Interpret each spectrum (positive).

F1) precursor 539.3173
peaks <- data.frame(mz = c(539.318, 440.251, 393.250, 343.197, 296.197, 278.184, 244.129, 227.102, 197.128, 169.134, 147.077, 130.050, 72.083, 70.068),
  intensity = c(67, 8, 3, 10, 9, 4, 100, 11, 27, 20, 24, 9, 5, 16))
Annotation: [M+H]+ of C25H42N6O7; a weak lead is CC(C)C(N)C(=O)N1CCCC1C(=O)NC(C(=O)N1CCCC1C(=O)NC(CCC(N)=O)C(=O)O)C(C)C or something close to it. Likely class: Carboxylic acids and derivatives. RT 218 s.
Assigned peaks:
539.318 C25H43N6O7+ precursor
440.251 C20H34N5O6+ loss of C5H9NO
343.197 C15H27N4O5+
296.197 C15H26N3O3+
278.184 C10H24N5O4+
244.129 C10H18N3O4+
197.128 C10H17N2O2+
169.134 C9H17N2O+
147.077 C5H11N2O3+
130.050 C5H8NO3+
Ranked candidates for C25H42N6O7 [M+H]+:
CC(C)C(N)C(=O)N1CCCC1C(=O)NC(C(=O)N1CCCC1C(=O)NC(CCC(N)=O)C(=O)O)C(C)C (0.63)
not listed (0.37)

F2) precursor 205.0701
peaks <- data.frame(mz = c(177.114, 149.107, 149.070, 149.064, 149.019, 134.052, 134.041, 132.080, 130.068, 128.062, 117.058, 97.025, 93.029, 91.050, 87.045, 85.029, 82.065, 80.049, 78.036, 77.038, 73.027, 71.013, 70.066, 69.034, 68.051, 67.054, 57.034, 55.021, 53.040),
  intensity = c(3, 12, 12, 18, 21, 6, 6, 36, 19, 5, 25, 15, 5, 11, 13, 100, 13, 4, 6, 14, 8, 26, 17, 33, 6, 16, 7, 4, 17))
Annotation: Fragments with one fitting formula: 87.045 C4H7O2+, 85.029 C4H5O2+, 71.013 C3H3O2+, 70.066 C4H8N+, 67.054 C5H7+, 57.034 C3H5O+. Often a marker: 70.066 (proline immonium); isomers are possible. Formula: undetermined. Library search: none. RT 219 s.

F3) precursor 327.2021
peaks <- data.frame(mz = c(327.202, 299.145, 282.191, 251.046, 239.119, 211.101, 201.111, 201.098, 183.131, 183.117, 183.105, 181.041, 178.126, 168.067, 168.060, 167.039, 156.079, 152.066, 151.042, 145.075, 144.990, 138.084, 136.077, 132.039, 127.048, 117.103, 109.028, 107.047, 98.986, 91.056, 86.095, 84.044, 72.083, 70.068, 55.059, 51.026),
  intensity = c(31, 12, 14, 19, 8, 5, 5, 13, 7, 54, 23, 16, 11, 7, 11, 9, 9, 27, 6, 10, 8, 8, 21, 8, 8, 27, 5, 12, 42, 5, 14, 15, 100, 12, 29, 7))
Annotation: The ion is C15H27N4O4+. This ion alone may not settle the call. RT 219 s.

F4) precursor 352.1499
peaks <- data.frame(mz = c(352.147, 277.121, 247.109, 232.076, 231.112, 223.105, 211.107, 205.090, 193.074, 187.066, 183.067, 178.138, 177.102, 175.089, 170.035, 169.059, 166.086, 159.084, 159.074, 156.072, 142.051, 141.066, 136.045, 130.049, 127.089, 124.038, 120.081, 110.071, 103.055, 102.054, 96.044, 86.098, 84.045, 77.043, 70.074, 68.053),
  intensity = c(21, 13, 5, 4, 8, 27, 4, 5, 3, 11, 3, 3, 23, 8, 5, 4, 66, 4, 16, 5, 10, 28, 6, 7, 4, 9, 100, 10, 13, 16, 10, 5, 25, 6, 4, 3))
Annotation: [M+H]+ of C16H21N3O6; a weak lead is Glu-Gly-Phe, NC(CCC(=O)O)C(=O)NCC(=O)NC(Cc1ccccc1)C(=O)O or something close to it. RT 219 s.
Assigned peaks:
352.147 C16H22N3O6+ precursor
247.109 C13H15N2O3+
211.107 C10H15N2O3+
177.102 C10H13N2O+
142.051 C6H8NO3+
141.066 C6H9N2O2+
130.049 C5H8NO3+
120.081 C8H10N+
110.071 C5H8N3+
103.055 C8H7+
102.054 C4H8NO2+
96.044 C5H6NO+
84.045 C4H6NO+
Ranked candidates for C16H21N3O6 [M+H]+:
Glu-Gly-Phe, NC(CCC(=O)O)C(=O)NCC(=O)NC(Cc1ccccc1)C(=O)O (0.22)
NC(CCC(=O)NCC(=O)NC(Cc1ccccc1)C(=O)O)C(=O)O (in silico) (0.06)
not listed (0.72)

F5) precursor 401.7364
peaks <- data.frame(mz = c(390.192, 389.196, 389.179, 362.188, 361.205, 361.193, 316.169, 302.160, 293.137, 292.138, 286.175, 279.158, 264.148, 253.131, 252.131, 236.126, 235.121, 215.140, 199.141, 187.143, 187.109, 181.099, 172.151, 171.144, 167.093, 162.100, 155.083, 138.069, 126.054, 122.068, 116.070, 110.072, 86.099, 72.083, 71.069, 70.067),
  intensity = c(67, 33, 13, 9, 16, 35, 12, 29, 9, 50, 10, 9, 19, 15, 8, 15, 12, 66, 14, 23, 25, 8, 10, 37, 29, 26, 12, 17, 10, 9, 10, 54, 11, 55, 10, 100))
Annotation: Fragments with one fitting formula: 116.070 C5H10NO2+. Formula: undetermined. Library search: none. RT 219 s.

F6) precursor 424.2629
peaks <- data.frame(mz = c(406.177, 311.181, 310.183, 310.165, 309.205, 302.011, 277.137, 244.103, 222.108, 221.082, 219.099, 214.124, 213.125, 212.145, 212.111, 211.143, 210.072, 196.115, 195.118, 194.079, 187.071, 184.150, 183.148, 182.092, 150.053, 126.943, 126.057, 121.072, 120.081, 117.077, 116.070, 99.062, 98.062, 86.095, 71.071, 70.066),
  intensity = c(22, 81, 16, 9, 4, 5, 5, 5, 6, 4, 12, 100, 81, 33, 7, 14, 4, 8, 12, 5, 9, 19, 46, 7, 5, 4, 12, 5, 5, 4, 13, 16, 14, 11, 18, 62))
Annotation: Likely formula C21H34N4O5 ([M+H]+, ion C21H35N4O5+). Likely class: Polypeptides. The selected precursor is its M+1 isotope peak. RT 219 s.

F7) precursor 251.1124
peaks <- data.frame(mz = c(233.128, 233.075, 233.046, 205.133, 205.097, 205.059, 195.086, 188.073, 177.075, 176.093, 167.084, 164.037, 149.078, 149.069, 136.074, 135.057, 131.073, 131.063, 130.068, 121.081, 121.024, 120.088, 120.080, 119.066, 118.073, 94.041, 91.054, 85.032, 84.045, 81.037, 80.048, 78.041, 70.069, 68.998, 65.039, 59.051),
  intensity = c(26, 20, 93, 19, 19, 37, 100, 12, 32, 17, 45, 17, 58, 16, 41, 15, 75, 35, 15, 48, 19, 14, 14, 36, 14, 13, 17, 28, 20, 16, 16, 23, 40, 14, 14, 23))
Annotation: Fragments with one fitting formula: 84.045 C4H6NO+, 65.039 C5H5+. Often a marker: 84.045 (glutamate or glutamine fragment); isomers are possible. Formula: undetermined. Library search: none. RT 220 s.

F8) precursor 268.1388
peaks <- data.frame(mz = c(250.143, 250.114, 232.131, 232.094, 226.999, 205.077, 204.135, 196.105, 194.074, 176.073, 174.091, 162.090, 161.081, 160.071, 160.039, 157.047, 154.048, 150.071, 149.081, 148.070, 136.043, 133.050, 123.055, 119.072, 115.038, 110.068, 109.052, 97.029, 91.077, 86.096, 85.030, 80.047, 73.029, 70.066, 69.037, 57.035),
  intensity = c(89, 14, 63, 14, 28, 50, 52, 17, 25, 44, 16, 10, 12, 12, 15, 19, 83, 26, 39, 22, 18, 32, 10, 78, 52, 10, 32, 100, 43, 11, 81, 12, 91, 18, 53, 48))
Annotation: Ion formula probably C10H22NO7+. RT 220 s.

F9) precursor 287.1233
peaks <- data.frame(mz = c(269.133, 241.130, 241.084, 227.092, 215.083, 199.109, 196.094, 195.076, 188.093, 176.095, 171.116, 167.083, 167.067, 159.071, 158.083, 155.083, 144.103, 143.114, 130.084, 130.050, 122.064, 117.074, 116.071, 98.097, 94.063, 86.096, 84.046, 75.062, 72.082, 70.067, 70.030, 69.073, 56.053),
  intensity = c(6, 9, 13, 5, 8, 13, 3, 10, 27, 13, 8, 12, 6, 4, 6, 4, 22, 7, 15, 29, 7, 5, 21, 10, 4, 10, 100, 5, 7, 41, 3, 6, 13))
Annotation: Likely formula C12H18N2O6 ([M+H]+, ion C12H19N2O6+). RT 220 s.

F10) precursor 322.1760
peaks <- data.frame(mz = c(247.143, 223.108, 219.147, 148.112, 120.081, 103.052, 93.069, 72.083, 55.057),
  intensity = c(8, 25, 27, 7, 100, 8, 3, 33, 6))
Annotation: Likely Val-Phe-Gly, CC(C)C(N)C(=O)NC(Cc1ccccc1)C(=O)NCC(=O)O or a close isomer (C16H23N3O4, [M+H]+). Likely class: Polypeptides. RT 220 s.
Assigned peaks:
247.143 C14H19N2O2+ loss of C2H5NO2
223.108 C11H15N2O3+ loss of C5H9NO
148.112 C10H14N+
120.081 C8H10N+
Ranked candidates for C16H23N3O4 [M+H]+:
Val-Phe-Gly, CC(C)C(N)C(=O)NC(Cc1ccccc1)C(=O)NCC(=O)O (0.72)
not listed (0.28)

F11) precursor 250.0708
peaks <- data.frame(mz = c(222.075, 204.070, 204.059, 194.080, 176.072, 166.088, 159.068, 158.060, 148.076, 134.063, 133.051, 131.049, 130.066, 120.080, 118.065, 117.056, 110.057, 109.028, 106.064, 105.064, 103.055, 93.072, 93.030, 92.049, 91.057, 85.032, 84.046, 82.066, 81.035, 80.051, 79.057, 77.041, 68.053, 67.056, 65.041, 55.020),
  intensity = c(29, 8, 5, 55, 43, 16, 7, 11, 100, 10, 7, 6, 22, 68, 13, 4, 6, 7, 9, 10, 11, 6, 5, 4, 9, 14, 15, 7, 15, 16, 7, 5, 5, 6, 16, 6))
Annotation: Mass differences fit C2H2O3 to 176.072. Fragments with one fitting formula: 130.066 C9H8N+, 118.065 C8H8N+, 103.055 C8H7+, 82.066 C5H8N+. Often a marker: 130.066 (indole methylene); isomers are possible. Formula: undetermined. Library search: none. RT 221 s.

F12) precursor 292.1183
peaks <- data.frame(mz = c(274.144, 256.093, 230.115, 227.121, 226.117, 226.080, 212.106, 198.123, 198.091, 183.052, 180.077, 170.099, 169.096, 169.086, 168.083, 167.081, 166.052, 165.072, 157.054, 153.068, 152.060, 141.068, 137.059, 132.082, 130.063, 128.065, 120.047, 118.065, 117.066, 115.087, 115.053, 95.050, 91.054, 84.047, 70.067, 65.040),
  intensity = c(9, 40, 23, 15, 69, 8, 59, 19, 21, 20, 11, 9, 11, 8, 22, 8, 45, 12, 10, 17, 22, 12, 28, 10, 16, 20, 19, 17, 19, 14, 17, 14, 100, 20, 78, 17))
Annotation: Fragments with one fitting formula: 165.072 C13H9+, 132.082 C9H10N+, 118.065 C8H8N+, 117.066 C4H9N2O2+, 115.087 C5H11N2O+, 95.050 C6H7O+, 65.040 C5H5+. Formula: undetermined. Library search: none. RT 221 s.

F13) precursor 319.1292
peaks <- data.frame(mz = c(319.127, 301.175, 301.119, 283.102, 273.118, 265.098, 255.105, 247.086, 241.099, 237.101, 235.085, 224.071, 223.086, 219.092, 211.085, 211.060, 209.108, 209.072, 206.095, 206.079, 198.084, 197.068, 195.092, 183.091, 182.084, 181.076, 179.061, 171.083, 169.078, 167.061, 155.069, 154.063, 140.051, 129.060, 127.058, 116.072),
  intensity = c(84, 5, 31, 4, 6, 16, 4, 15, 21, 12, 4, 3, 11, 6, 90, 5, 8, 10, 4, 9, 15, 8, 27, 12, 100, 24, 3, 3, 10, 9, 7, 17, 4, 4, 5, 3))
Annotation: Mass differences fit H2O to 301.119, 3 H2O to 265.098. Candidate ion formulas, none certain: C16H19N2O5+ 0.82. Top candidate: [M+H]+ of C16H18N2O5. Assuming C16H19N2O5+: main product ions: 301.119 C16H17N2O4+, 265.098 C16H13N2O2+, 247.086 C16H11N2O+, 241.099 C14H13N2O2+, 223.086 C14H11N2O+, 219.092 C15H11N2+, 211.060 C10H11O5+, 209.108 C14H13N2+, 209.072 C13H9N2O+, 195.092 C13H11N2+, 183.091 C12H11N2+, 181.076 C12H9N2+, 167.061 C11H7N2+. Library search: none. RT 221 s.

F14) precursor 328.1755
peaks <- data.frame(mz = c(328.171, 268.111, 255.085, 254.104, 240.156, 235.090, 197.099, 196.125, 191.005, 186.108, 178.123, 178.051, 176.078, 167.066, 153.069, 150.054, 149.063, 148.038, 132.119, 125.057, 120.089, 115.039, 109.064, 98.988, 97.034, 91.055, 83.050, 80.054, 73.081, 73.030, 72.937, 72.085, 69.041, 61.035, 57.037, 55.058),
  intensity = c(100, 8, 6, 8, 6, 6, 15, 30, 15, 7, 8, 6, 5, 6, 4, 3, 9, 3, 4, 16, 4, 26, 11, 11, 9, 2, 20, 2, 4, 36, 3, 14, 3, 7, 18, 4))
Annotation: Fragments with one fitting formula: 115.039 C5H7O3+, 91.055 C7H7+, 83.050 C5H7O+. Formula: undetermined. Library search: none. RT 221 s.

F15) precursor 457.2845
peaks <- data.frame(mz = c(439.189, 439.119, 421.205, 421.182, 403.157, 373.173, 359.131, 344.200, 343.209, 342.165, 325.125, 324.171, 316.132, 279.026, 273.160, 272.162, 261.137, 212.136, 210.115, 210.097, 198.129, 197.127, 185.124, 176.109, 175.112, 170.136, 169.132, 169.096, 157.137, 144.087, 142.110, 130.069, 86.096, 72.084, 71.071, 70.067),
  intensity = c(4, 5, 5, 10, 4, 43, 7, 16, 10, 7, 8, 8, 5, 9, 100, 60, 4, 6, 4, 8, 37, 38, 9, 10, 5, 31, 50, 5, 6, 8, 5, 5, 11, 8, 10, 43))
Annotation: Likely formula C21H37N5O6 ([M+H]+, ion C21H38N5O6+). Likely class: Polypeptides. The selected precursor is its M+1 isotope peak. RT 221 s.

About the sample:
Source given for the study: vinegar
Instrument: Agilent 5977B,  TripleTOF5600
Material: commercial vinegar
Title: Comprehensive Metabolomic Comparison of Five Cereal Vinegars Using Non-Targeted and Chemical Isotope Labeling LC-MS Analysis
